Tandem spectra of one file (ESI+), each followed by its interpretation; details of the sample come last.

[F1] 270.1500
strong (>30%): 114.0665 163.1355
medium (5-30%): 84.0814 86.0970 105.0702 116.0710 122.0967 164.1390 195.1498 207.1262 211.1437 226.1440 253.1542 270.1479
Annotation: By mass alone: 122.0967 C8H12N+, 105.0702 C8H9+, 86.0970 C5H12N+, 84.0814 C5H10N+. RT 0.7 min.

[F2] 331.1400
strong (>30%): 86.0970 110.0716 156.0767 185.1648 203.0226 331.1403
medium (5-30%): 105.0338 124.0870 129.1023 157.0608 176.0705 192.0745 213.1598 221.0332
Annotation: [M+H]+ of C16H18N4O4; a weak lead is O=C(Cc1ccccc1)NCC(=O)NC(Cc1cnc[nH]1)C(=O)O or something close to it. Likely class: Carboxylic acids and derivatives. RT 0.7 min.
Possible structures for C16H18N4O4 [M+H]+ (probability): 18% O=C(Cc1ccccc1)NCC(=O)NC(Cc1cnc[nH]1)C(=O)O; 4% O=C(CCNC(=O)c1ccccc1)NC(Cc1cnc[nH]1)C(=O)O; 78% other
Peaks: 331.1403 = C16H19N4O4+ (precursor); 176.0705 = C10H10NO2+; 157.0608 = C6H9N2O3+; 156.0767 = C6H10N3O2+; 129.1023 = C6H13N2O+; 124.0870 = C6H10N3+; 110.0716 = C5H8N3+; 105.0338 = C7H5O+; 86.0970 = C5H12N+

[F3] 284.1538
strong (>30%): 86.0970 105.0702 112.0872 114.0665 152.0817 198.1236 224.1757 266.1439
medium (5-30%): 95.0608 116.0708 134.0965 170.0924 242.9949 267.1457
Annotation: Mass differences fit H2O to 266.1439. By mass alone: 152.0817 C7H10N3O+, 134.0965 C9H12N+, 114.0665 C4H8N3O+, 112.0872 C5H10N3+, 105.0702 C8H9+, 95.0608 C5H7N2+, 86.0970 C5H12N+. Possible markers: 86.0970 (leucine or isoleucine immonium). Tentative formulas, best first: C12H22N5OS+ (score 0.22, explains 67%). RT 0.7 min.

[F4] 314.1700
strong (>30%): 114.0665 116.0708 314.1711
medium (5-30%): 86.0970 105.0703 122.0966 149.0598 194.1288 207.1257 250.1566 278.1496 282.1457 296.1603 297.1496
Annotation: Mass differences fit H2O to 296.1603. Tentative formulas, best first: C14H24N3O5+ (score 0.75, explains 89%). Top candidate: [M+H]+ of C14H23N3O5. Under C14H24N3O5+: peaks explained: 296.1603 C14H22N3O4+, 282.1457 C13H20N3O4+, 278.1496 C14H20N3O3+, 194.1288 C10H16N3O+, 149.0598 C9H9O2+, 122.0966 C8H12N+, 116.0708 C5H10NO2+, 114.0665 C4H8N3O+, 105.0703 C8H9+, 86.0970 C5H12N+. RT 0.7 min.

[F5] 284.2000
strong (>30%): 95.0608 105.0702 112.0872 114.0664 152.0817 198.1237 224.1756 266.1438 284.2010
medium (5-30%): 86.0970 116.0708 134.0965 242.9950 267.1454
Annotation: By mass alone: 134.0965 C9H12N+, 105.0702 C8H9+, 86.0970 C5H12N+. Possible markers: 86.0970 (leucine or isoleucine immonium). RT 0.7 min.

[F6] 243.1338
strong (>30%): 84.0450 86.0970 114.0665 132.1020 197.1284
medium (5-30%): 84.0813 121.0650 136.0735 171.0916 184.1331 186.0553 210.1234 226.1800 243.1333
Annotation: Likely formula C11H18N2O4 ([M+H]+, ion C11H19N2O4+). Likely class: Carboxylic acids and derivatives. RT 0.6 min.
Possible structures for C11H18N2O4 [M+H]+ (probability): 14% Pyroglutamylleucine, CC(C)CC(NC(=O)C1CCC(=O)N1)C(=O)O; 9% PyroglutamylIsoleucine, CCC(C)C(NC(=O)C1CCC(=O)N1)C(=O)O; 3% 2-[(5-oxopyrrolidine-2-carbonyl)amino]hexanoic acid, CCCCC(NC(=O)C1CCC(=O)N1)C(=O)O; 74% other
Peaks: 243.1333 = C11H19N2O4+ (precursor); 197.1284 = C10H17N2O2+ loss of CH2O2; 184.1331 = C10H18NO2+ loss of CHNO2; 171.0916 = C11H11N2+ loss of H8O4; 132.1020 = C6H14NO2+; 121.0650 = C8H9O+; 86.0970 = C5H12N+; 84.0813 = C5H10N+; 84.0450 = C4H6NO+

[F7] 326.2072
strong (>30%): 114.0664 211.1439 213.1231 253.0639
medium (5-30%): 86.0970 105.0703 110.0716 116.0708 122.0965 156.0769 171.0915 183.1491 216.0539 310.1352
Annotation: Best ion formula, uncertain: C16H28N3O4+. RT 0.6 min.
Possible structures for C16H27N3O4 [M+H]+ (probability): 31% Ile-Pro-Pro, CCC(C)C(N)C(=O)N1CCCC1C(=O)N1CCCC1C(=O)O; 19% Leu-Pro-Pro, CC(C)CC(N)C(=O)N1CCCC1C(=O)N1CCCC1C(=O)O; 50% other
Peaks: 213.1231 = C10H17N2O3+; 211.1439 = C11H19N2O2+; 183.1491 = C10H19N2O+; 171.0915 = C11H11N2+; 156.0769 = C6H10N3O2+; 122.0965 = C8H12N+; 114.0664 = C4H8N3O+; 110.0716 = C5H8N3+; 105.0703 = C8H9+; 86.0970 = C5H12N+

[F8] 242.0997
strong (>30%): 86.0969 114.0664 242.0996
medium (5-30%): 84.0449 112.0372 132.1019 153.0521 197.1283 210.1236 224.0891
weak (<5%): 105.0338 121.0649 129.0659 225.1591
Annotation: Ion formula C9H17NNaO5+; adduct and structure open. This scan alone may not settle the call. RT 0.6 min.
Peaks: 242.0996 = C9H17NNaO5+ (precursor); 224.0891 = C9H15NNaO4+ loss of H2O; 153.0521 = C6H10NaO3+ loss of C3H7NO2; 132.1019 = C6H14NO2+; 121.0649 = C8H9O+; 112.0372 = C3H7NNaO2+; 105.0338 = C7H5O+; 86.0969 = C5H12N+; 84.0449 = C4H6NO+

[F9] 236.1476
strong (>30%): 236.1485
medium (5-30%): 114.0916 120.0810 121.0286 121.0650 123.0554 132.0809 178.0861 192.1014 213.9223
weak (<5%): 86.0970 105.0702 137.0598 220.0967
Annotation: By mass alone: 132.0809 C9H10N+, 120.0810 C8H10N+, 114.0916 C6H12NO+, 105.0702 C8H9+, 86.0970 C5H12N+. Possible markers: 120.0810 (phenylalanine immonium), 86.0970 (leucine or isoleucine immonium). RT 0.7 min.

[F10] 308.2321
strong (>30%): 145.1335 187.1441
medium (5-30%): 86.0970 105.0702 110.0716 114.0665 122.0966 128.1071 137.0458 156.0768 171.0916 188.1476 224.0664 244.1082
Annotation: By mass alone: 156.0768 C6H10N3O2+, 145.1335 C7H17N2O+, 128.1071 C7H14NO+, 122.0966 C8H12N+, 114.0665 C4H8N3O+, 110.0716 C5H8N3+, 105.0702 C8H9+, 86.0970 C5H12N+. Possible markers: 110.0716 (histidine immonium), 86.0970 (leucine or isoleucine immonium). Tentative formulas, best first: C17H30N3O2+ (score 0.10, explains 70%). RT 0.7 min.

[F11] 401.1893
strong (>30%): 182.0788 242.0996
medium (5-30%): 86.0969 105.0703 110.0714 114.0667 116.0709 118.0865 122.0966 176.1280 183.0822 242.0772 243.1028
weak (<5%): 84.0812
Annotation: By mass alone: 122.0966 C8H12N+, 118.0865 C5H12NO2+, 116.0709 C5H10NO2+, 114.0667 C4H8N3O+, 110.0714 C5H8N3+, 105.0703 C8H9+, 86.0969 C5H12N+. RT 0.6 min.

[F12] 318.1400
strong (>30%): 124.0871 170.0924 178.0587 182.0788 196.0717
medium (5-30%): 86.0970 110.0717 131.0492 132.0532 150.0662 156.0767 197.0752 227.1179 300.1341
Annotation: By mass alone: 170.0924 C7H12N3O2+, 156.0767 C6H10N3O2+, 124.0871 C6H10N3+, 110.0717 C5H8N3+, 86.0970 C5H12N+. Possible markers: 86.0970 (leucine or isoleucine immonium). RT 0.6 min.

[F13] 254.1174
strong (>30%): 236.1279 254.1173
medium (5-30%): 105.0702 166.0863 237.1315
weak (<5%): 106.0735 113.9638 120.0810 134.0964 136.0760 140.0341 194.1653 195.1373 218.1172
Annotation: By mass alone: 134.0964 C9H12N+, 120.0810 C8H10N+, 105.0702 C8H9+. RT 0.8 min.

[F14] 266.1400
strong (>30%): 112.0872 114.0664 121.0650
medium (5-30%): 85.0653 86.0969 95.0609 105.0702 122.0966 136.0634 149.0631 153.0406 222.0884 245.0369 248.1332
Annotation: By mass alone: 122.0966 C8H12N+, 121.0650 C8H9O+, 114.0664 C4H8N3O+, 112.0872 C5H10N3+, 105.0702 C8H9+, 95.0609 C5H7N2+, 86.0969 C5H12N+, 85.0653 C5H9O+. Possible markers: 86.0969 (leucine or isoleucine immonium). RT 0.7 min.

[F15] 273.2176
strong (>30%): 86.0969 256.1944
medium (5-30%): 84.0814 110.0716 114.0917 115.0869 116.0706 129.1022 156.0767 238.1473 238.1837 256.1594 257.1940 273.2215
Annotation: By mass alone: 129.1022 C6H13N2O+, 116.0706 C5H10NO2+, 115.0869 C5H11N2O+, 114.0917 C6H12NO+, 86.0969 C5H12N+, 84.0814 C5H10N+. Possible markers: 86.0969 (leucine or isoleucine immonium). RT 0.7 min.

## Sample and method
Organism listed for the study: Homo sapiens
Acquired on: Q Exactive
Preparation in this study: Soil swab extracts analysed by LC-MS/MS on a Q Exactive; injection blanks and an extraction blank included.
Time: 14 days since placement
Treatment: corpse decomposition
Setting: pine forest
Material: soil beneath corpse left hip
Health: post rupture
Title: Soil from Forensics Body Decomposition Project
Keywords: Corpse, Swab, Decomposition
